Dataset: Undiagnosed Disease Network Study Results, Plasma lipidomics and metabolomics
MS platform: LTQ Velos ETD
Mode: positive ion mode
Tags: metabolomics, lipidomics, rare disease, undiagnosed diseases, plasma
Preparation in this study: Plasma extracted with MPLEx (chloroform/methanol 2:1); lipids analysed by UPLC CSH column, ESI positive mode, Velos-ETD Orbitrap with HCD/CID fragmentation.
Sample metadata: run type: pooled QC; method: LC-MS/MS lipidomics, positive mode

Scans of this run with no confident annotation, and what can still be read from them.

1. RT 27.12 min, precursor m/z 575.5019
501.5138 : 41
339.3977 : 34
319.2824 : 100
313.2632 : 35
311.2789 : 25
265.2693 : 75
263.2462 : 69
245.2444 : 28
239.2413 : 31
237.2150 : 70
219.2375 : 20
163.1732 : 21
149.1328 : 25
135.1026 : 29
Best ion formula, uncertain: C37H67O4+.

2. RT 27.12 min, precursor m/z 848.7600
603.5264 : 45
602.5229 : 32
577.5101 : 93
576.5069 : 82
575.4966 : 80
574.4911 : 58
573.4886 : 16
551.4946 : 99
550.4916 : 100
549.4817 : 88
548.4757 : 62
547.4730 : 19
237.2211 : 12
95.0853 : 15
Ion formula C53H100NO6+; adduct and structure open. What was isolated is the M+2 isotope of that ion.

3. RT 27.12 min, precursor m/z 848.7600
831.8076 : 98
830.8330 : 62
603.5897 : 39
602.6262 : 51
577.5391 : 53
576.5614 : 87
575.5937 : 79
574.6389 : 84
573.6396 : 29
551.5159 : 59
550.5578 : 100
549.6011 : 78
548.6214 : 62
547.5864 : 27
Best ion formula, uncertain: C53H100NO6+. What was isolated is the M+2 isotope of that ion.

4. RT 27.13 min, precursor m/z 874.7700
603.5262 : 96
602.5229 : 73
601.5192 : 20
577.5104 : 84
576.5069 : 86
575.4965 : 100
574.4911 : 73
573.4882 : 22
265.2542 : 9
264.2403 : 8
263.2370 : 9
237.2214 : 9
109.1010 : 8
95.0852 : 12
By mass alone: 109.1010 C8H13+, 95.0852 C7H11+.

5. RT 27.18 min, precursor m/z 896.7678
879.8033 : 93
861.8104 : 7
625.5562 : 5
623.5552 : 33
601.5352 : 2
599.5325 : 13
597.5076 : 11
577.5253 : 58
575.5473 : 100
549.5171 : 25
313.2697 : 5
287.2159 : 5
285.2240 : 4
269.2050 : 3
Best ion formula, uncertain: C57H102NO6+.

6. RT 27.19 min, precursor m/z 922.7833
905.8044 : 100
887.8165 : 8
651.5690 : 2
649.5427 : 12
627.5703 : 4
625.5618 : 23
623.5144 : 30 [C37H69NO6+•]
603.5462 : 33
601.5259 : 93
599.5291 : 6
575.5320 : 23
339.3008 : 5
313.2553 : 2
287.2418 : 4
Best ion formula, uncertain: C59H104NO6+. (p = 0.85)

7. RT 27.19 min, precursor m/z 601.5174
601.5189 : 100 [precursor]
265.2527 : 16 [C18H33O+]
263.2372 : 23 [C18H31O+]
163.1482 : 11 [C12H19+]
149.1325 : 17 [C11H17+]
137.1326 : 12 [C10H17+]
135.1169 : 30 [C10H15+]
123.1168 : 24 [C9H15+]
121.1011 : 33 [C9H13+]
109.1011 : 42 [C8H13+]
107.0854 : 15 [C8H11+]
97.1009 : 19 [C7H13+]
95.0853 : 63 [C7H11+]
93.0696 : 16 [C7H9+]
Best ion formula, uncertain: C39H69O4+. (p = 0.85)

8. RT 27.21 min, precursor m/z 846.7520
829.8488 : 68
811.8510 : 10
603.6171 : 3
601.5812 : 45 [C40H75NO2+•]
577.5793 : 5
575.5743 : 63 [C39H75O2+]
574.3614 : 1
573.5728 : 85
550.1771 : 3
549.5478 : 100
548.3335 : 1
547.5377 : 38
313.3800 : 1
263.2192 : 1
Best ion formula, uncertain: C53H100NO6+. (p = 0.64)

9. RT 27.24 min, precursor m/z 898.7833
881.7633 : 100
863.7413 : 7
603.5112 : 6
601.5081 : 63 [C38H67NO4+•]
599.5464 : 49
339.3071 : 1
Ion formula C57H104NO6+; adduct and structure open. Likely class: Glycerolipids. (p = 0.98)

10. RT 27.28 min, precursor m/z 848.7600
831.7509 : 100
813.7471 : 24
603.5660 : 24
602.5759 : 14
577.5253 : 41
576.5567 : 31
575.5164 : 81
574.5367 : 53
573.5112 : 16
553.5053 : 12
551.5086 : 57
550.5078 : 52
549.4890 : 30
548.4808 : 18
Ion formula C53H100NO6+; adduct and structure open. What was isolated is the M+2 isotope of that ion.

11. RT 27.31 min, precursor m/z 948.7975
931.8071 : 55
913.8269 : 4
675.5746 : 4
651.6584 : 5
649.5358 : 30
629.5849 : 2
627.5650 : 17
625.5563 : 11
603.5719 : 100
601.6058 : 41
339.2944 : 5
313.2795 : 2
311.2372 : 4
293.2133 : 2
Best ion formula, uncertain: C61H106NO6+.

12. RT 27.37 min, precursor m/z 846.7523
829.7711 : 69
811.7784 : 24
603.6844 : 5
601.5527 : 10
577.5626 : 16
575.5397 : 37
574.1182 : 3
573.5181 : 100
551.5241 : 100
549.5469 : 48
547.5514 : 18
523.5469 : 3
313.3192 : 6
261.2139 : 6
Best ion formula, uncertain: C53H100NO6+.

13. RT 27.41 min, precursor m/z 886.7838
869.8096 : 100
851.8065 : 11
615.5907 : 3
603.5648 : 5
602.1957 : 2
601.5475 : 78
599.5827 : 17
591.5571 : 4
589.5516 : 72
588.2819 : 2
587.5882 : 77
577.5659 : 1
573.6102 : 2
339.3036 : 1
Best ion formula, uncertain: C56H104NO6+.

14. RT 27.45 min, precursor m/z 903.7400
885.7588 : 13
649.5585 : 10
648.5875 : 8
647.5194 : 98 [C38H72NaO6+]
625.5677 : 49
624.5999 : 8
623.5417 : 75 [C42H71O3+]
622.5598 : 11
621.5303 : 100
619.5219 : 19
601.5569 : 8
599.5538 : 48
597.5342 : 36
571.4975 : 7
Ion formula C57H100NaO6+; adduct and structure open. Likely class: Glycerolipids. This scan alone may not settle the call. (p = 0.94)

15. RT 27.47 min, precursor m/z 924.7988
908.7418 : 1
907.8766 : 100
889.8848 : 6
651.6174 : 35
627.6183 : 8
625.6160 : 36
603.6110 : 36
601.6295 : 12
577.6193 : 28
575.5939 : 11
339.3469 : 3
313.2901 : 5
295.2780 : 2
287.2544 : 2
Ion formula C59H106NO6+; adduct and structure open. This scan alone may not settle the call.

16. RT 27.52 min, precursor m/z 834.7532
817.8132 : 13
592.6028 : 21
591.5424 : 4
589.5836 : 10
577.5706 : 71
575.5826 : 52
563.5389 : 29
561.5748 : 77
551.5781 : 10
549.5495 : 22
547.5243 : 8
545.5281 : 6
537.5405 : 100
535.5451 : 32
Best ion formula, uncertain: C52H100NO6+. This scan alone may not settle the call.

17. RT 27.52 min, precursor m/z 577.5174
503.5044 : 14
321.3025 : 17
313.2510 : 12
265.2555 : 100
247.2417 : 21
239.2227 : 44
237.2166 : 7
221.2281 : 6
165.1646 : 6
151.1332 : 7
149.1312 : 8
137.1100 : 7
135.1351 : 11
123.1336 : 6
Best ion formula, uncertain: C37H69O4+.

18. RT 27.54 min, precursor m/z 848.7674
831.8049 : 18
603.5856 : 19
578.3790 : 2
577.5413 : 47
576.6001 : 3
575.6104 : 65 [C40H79O+]
551.5121 : 2
550.3673 : 3
549.5459 : 100
Best ion formula, uncertain: C53H102NO6+. (p = 0.63)

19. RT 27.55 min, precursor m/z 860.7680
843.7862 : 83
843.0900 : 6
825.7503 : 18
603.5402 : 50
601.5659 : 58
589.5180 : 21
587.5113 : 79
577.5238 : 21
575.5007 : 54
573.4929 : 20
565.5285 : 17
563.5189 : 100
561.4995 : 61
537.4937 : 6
Ion formula C54H102NO6+; adduct and structure open.

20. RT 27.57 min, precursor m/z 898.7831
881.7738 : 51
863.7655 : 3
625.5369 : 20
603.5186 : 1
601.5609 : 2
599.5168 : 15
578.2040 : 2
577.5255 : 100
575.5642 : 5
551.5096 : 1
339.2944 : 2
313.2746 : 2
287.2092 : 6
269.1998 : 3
Ion formula C57H104NO6+; adduct and structure open.

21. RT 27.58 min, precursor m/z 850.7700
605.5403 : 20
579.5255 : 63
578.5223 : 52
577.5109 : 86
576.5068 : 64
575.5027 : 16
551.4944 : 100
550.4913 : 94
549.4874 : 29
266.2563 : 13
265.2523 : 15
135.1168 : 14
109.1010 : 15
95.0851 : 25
By mass alone: 135.1168 C10H15+, 109.1010 C8H13+, 95.0851 C7H11+.

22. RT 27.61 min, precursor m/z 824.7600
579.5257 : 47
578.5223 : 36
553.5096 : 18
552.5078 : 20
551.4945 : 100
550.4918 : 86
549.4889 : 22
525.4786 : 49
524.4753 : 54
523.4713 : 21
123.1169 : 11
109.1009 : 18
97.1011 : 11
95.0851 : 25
Ion formula C51H100NO6+; adduct and structure open. What was isolated is the M+2 isotope of that ion.

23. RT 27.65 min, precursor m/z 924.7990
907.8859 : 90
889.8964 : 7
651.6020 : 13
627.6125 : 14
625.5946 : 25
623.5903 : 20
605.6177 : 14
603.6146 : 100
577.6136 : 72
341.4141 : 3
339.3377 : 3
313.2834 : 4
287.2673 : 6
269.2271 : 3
Best ion formula, uncertain: C59H106NO6+. This scan alone may not settle the call.

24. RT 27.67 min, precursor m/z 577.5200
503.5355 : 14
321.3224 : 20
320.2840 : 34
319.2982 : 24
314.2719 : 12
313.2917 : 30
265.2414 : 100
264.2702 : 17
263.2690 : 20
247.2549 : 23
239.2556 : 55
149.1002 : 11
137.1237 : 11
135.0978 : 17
Ion formula C37H69O4+; adduct and structure open. This scan alone may not settle the call.

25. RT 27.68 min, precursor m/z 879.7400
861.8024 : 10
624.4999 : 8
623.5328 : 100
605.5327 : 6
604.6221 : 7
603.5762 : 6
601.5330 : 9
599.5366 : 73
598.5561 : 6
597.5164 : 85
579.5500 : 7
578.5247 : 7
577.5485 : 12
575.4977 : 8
Ion formula C55H100NaO6+; adduct and structure open. This scan alone may not settle the call.

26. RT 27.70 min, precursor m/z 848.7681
831.7715 : 10
813.8143 : 2
603.5825 : 7
577.5433 : 23
576.2180 : 3
575.5419 : 100 [C38H71O3+]
551.5263 : 66
549.5488 : 35
547.5002 : 2
313.3049 : 1
263.2388 : 1
Ion formula C53H102NO6+; adduct and structure open. Likely class: Glycerolipids. This scan alone may not settle the call. (p = 0.97)

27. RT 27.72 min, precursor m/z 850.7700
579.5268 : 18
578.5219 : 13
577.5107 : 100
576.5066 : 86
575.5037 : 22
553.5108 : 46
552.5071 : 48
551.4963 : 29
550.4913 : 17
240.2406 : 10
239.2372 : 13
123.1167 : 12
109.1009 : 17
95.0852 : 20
By mass alone: 123.1167 C9H15+, 109.1009 C8H13+, 95.0852 C7H11+.

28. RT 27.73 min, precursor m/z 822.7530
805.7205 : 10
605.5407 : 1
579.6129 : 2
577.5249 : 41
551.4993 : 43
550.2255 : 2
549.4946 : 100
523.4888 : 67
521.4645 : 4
Ion formula C51H100NO6+; adduct and structure open.

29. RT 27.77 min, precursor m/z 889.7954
872.8771 : 78
871.9417 : 7
854.8572 : 12
618.6591 : 4
604.5912 : 22
603.5974 : 14
602.5612 : 84
601.5906 : 49 [C41H77O2+]
592.5925 : 66
591.6102 : 35
590.5986 : 100
589.5521 : 55 [C34H73N2O5+]
576.6788 : 3
575.5903 : 2
Best ion formula, uncertain: C55H105N2O6+. This ion alone may not settle the call. (p = 0.62)
